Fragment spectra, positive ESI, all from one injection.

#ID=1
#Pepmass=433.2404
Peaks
83.087/79 = C6H11+
97.101/250 = C7H13+
98.105/36
107.085/100 = C8H11+
125.096/604 = C8H13O+
126.099/56
135.080/58 = C9H11O+
143.106/51 = C8H15O2+
153.090/88 = C9H13O2+
171.100/271 = C9H15O3+
172.105/33
189.111/379 = C9H17O4+
190.114/45
227.126/999 = C12H19O4+
228.130/131
245.136/499 = C12H21O5+
246.140/65
397.219/112 = C21H33O7+ loss of 2 H2O
415.230/165 = C21H35O8+ loss of H2O
416.233/36
Result: Best ion formula, uncertain: C21H37O9+. Observed at 4.9 min.

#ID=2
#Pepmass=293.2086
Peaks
81.071/112 = C6H9+
83.050/91 = C5H7O+
91.055/115 = C7H7+
93.070/180 = C7H9+
95.050/377 = C6H7O+
95.087/201 = C7H11+
97.065/144 = C6H9O+
105.070/157 = C8H9+
107.050/311 = C7H7O+
107.084/145 = C8H11+
109.064/103 = C7H9O+
119.086/218 = C9H11+
121.064/87 = C8H9O+
121.099/108 = C9H13+
123.042/83 = C7H7O2+
123.080/125 = C8H11O+
133.099/126 = C10H13+
135.115/178 = C10H15+
145.100/204 = C11H13+
149.095/240 = C10H13O+
151.111/310 = C10H15O+
163.111/241 = C11H15O+
165.127/163 = C11H17O+
183.111/90
197.008/112
223.128/105
275.199/112 = C18H27O2+ loss of H2O
293.209/999 = C18H29O3+ precursor
Result: Composition C18H29O3+; not identified further. This scan alone may not settle the call. Observed at 4.9 min.

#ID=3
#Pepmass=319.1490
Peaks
95.087/92 = C7H11+
97.065/55 = C6H9O+
105.033/193 = C7H5O+
107.085/63 = C8H11+
121.102/67 = C9H13+
125.094/52
149.022/56
149.057/156 = C7H10NaO2+
150.064/99
151.065/134
161.093/73 = C9H14NaO+
177.089/101 = C9H14NaO2+
197.009/72
197.113/190 = C9H18NaO3+
205.079/58
213.126/54
215.024/132
247.083/63
302.171/75
303.172/57
303.201/54
317.173/57
319.151/999 = C16H24NaO5+ precursor
Result: C16H24NaO5+; most likely C16H24O5 as [M+Na]+. No structure assigned. Likely class: Benzene and substituted derivatives. This scan alone may not settle the call. Observed at 5.1 min.
Chance of each structure for C16H24O5 [M+Na]+: 2-[2-(2-propoxyethoxy)ethoxy]ethyl benzoate, CCCOCCOCCOCCOC(=O)c1ccccc1 (in silico), p=0.11; 2-[2-(2-propan-2-yloxyethoxy)ethoxy]ethyl benzoate, CC(C)OCCOCCOCCOC(=O)c1ccccc1, p=0.10; something else, p=0.79

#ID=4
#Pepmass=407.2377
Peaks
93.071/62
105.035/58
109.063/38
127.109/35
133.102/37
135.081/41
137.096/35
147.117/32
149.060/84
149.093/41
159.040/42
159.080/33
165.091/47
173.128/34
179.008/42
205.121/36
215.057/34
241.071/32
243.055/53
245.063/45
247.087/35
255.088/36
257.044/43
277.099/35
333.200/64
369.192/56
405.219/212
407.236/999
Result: Fragments with one fitting formula: 93.071 C7H9+. Formula: undetermined. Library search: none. Observed at 5.1 min.

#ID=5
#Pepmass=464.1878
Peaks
105.033/129 = C7H5O+
139.111/33
149.022/255 = C8H5O3+
149.059/999 = C9H9O2+
150.062/100
193.086/57 = C11H13O3+
227.127/45 = C12H19O4+
241.144/37
245.138/39
387.199/34
461.248/54
Result: C23H30NO9+; most likely C23H26O9 as [M+NH4]+. No structure assigned. This scan alone may not settle the call. Observed at 5.1 min.
Chance of each structure for C23H26O9 [M+NH4]+: O=C(OCCOCCOC(=O)c1ccccc1C(=O)OCCOCCO)c1ccccc1 (in silico), p=0.07; O=C(OCCOCCOCCOCCOC(=O)c1ccccc1C(=O)O)c1ccccc1 (in silico), p=0.06; something else, p=0.87

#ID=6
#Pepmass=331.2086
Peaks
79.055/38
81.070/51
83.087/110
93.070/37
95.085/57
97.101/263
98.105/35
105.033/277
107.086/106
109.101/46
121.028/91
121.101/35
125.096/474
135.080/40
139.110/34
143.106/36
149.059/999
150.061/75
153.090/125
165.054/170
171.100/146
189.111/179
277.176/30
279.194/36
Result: Fragments with one fitting formula: 97.101 C7H13+, 83.087 C6H11+. Formula: undetermined. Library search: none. Observed at 5.3 min.

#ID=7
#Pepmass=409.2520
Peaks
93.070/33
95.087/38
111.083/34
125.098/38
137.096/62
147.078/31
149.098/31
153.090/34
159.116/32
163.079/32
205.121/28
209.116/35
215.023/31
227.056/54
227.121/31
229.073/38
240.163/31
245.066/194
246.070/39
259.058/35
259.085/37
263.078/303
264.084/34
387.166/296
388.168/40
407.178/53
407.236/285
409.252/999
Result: Fragments with one fitting formula: 125.098 C8H13O+, 95.087 C7H11+. Formula: undetermined. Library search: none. Observed at 5.3 min.

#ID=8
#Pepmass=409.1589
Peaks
81.070/10 = C6H9+
95.088/12
105.071/32 = C8H9+
109.064/13
121.063/20
127.115/11
133.102/13 = C10H13+
135.117/11 = C10H15+
145.100/23
147.079/16
149.023/15
149.060/15 = C9H9O2+
149.131/21
163.110/12
205.119/16 = C11H18NaO2+
219.134/11 = C12H20NaO2+
245.063/16
247.083/12
249.145/13
257.042/12
261.092/11
263.077/12
289.099/14
333.164/23
406.226/15
407.193/19
407.236/103
409.159/999 = C22H26NaO6+ precursor
Result: Best ion formula, uncertain: C22H26NaO6+. This scan alone may not settle the call. Observed at 5.3 min.
Chance of each structure for C22H26O6 [M+Na]+: Cc1cccc(C2OC3COC(c4cccc(C)c4)OC3C(C(O)CO)O2)c1, p=0.12; something else, p=0.88

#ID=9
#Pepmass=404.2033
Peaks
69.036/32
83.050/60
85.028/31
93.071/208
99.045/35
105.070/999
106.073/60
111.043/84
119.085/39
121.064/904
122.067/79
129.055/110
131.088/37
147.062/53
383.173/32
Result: Formula candidates: C17H30N3O8+, score 0.55. Top candidate: [M+H]+ of C17H29N3O8. Assuming C17H30N3O8+: fragment formulas: 129.055 C6H9O3+, 121.064 C8H9O+, 105.070 C8H9+, 93.071 C7H9+, 83.050 C5H7O+. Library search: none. Observed at 5.3 min.

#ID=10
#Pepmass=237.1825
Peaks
81.073/73
91.058/43
95.050/49 = C6H7O+
105.034/999 = C7H5O+
105.071/69 = C8H9+
106.038/54
109.066/70 = C7H9O+
133.099/56
145.098/38
151.110/101 = C10H15O+ loss of C5H10O
163.073/145
Result: C15H25O2+; most likely C15H24O2 as [M+H]+. No structure assigned. This scan alone may not settle the call. Observed at 5.3 min.

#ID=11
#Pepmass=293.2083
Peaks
79.055/254 = C6H7+
81.070/133 = C6H9+
91.054/203 = C7H7+
93.070/215 = C7H9+
95.050/322 = C6H7O+
95.086/212 = C7H11+
97.101/86 = C7H13+
105.070/201 = C8H9+
107.049/999 = C7H7O+
107.086/276 = C8H11+
109.063/87
117.070/109 = C9H9+
119.085/222 = C9H11+
121.064/96 = C8H9O+
121.101/147 = C9H13+
125.095/95 = C8H13O+
131.085/193 = C10H11+
133.100/186 = C10H13+
135.079/112 = C9H11O+
137.095/176 = C9H13O+
145.099/152 = C11H13+
147.116/142 = C11H15+
149.095/720 = C10H13O+
151.111/350 = C10H15O+
159.116/96 = C12H15+
163.111/241 = C11H15O+
275.197/180
293.209/92 = C18H29O3+ precursor
Result: Composition C18H29O3+; not identified further. This scan alone may not settle the call. Observed at 5.5 min.

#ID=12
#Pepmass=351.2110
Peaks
79.056/83
81.071/135 = C6H9+
91.054/227 = C7H7+
93.071/171 = C7H9+
95.087/201 = C7H11+
105.070/146 = C8H9+
107.085/205
109.101/89 = C8H13+
119.085/227 = C9H11+
121.101/140 = C9H13+
125.098/75
129.071/88 = C10H9+
133.100/85
135.117/71 = C10H15+
137.096/77 = C9H13O+
145.101/74 = C11H13+
147.116/229
151.111/116
161.131/157
175.148/75 = C13H19+
223.087/71
231.210/87
259.204/100
277.215/81
291.190/152 = C16H28NaO3+ loss of C2H4O2
335.185/76 = C17H28NaO5+ loss of CH4
349.195/268
351.210/999
Result: Best ion formula, uncertain: C18H32NaO5+. This scan alone may not settle the call. Observed at 5.5 min.

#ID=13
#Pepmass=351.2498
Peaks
81.069/719 = C6H9+
91.056/323 = C7H7+
93.070/623 = C7H9+
95.087/479 = C7H11+
105.070/641 = C8H9+
107.086/949 = C8H11+
109.101/482 = C8H13+
117.072/302 = C9H9+
119.085/944 = C9H11+
120.090/294
121.100/509 = C9H13+
123.080/337 = C8H11O+
133.100/538 = C10H13+
137.095/364 = C9H13O+
145.099/283
147.116/565 = C11H15+
149.131/412 = C11H17+
151.112/485 = C10H15O+
159.116/400 = C12H15+
161.131/565 = C12H17+
175.147/352 = C13H19+
185.132/474 = C14H17+
231.210/385 = C17H27+
241.195/312 = C18H25+
259.203/588
277.215/383 = C18H29O2+ loss of C3H6O2
291.191/537
349.198/999
Result: C21H35O4+; most likely C21H34O4 as [M+H]+. No structure assigned. Observed at 5.5 min.

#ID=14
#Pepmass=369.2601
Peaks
67.056/62
79.057/77
81.071/135 = C6H9+
83.087/84 = C6H11+
91.055/78 = C7H7+
93.070/115 = C7H9+
95.085/147 = C7H11+
105.071/85 = C8H9+
107.086/172 = C8H11+
109.101/647 = C8H13+
119.085/69 = C9H11+
121.101/84 = C9H13+
123.116/69 = C9H15+
125.094/82 = C8H13O+
135.020/68
135.115/68
149.130/70
151.110/133 = C10H15O+
155.105/202 = C9H15O2+
161.131/110 = C12H17+
173.115/171
229.071/70
229.141/999 = C12H21O4+
230.146/79
247.084/121
269.170/103
277.214/316 = C18H29O2+ loss of C3H8O3
367.175/63
Result: C21H37O5+; most likely C21H36O5 as [M+H]+. No structure assigned. Observed at 5.5 min.

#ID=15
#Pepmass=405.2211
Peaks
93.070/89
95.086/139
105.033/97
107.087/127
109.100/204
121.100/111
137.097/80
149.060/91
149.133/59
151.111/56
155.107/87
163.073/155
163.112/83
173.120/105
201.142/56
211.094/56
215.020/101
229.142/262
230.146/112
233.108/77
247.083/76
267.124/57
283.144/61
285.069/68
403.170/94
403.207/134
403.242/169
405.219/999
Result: Fragments with one fitting formula: 149.133 C11H17+, 107.087 C8H11+, 95.086 C7H11+. Formula: undetermined. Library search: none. Observed at 5.6 min.

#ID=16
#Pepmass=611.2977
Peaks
125.096/73 = C8H13O+
133.100/50
153.090/37
159.116/37
165.089/45
189.110/50
211.094/68 = C9H16NaO4+
213.107/54
227.127/109
249.146/39
267.155/67 = C13H24NaO4+
285.124/39
337.103/93
351.183/36 = C19H27O6+
365.131/53
371.209/49 = C19H31O7+
383.162/39
399.075/43
401.219/51
423.195/179 = C20H32NaO8+
424.194/38
437.208/117
438.220/41
608.308/49
608.369/46
609.272/81
609.352/159
611.299/999 = C29H48NaO12+ precursor
Result: Best ion formula, uncertain: C29H48NaO12+. Observed at 5.7 min.

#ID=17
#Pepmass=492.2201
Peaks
105.033/153 = C7H5O+
117.092/33
125.094/52 = C8H13O+
133.102/56 = C10H13+
139.112/50 = C9H15O+
149.021/57
149.058/999 = C9H9O2+
150.061/85
151.071/37
163.073/155
175.115/45
184.072/141
191.102/44
193.085/77 = C11H13O3+
223.129/45
233.076/258
247.082/53 = C10H15O7+
249.104/41
249.146/43 = C15H21O3+
267.056/35
277.064/70
305.170/35
334.093/38
335.180/43
369.195/50
381.092/291
489.272/116
490.278/89
Result: C25H34NO9+; most likely C25H30O9 as [M+NH4]+. No structure assigned. Likely class: Benzene and substituted derivatives. Another ion of the same compound would help confirm this. Observed at 5.7 min.

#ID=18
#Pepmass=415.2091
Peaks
97.100/62 = C7H13+
99.043/42 = C5H7O2+
105.035/56 = C7H5O+
105.071/44 = C8H9+
107.085/124 = C8H11+
109.102/71 = C8H13+
119.085/999 = C9H11+
120.089/130
125.095/118 = C8H13O+
131.084/43 = C10H11+
135.078/187
149.060/73 = C9H9O2+
153.091/62 = C9H13O2+
163.072/68
163.108/73
171.097/45
189.108/62
191.105/51 = C12H15O2+
193.119/73
197.127/50
209.116/63 = C12H17O3+
245.072/45
258.122/40
343.181/40
369.192/45
413.178/53
413.226/41
413.281/168
Result: Best ion formula, uncertain: C24H31O6+. Observed at 5.8 min.

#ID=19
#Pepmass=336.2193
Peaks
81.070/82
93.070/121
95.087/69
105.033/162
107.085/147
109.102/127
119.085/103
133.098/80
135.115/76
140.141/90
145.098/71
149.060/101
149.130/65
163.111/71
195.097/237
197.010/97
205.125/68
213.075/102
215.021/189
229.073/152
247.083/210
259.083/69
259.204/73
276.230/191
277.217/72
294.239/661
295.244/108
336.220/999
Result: Fragments with one fitting formula: 109.102 C8H13+, 95.087 C7H11+. Formula: undetermined. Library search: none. Observed at 5.9 min.

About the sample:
Species: Homo sapiens
Mass spectrometer: maXis
Preparation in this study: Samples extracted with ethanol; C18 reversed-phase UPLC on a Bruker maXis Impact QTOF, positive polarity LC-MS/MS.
Material: oral cavity swab
Clinical group: healthy late preterm infant
Method: C18 RP-UPLC maXis Impact positive mode
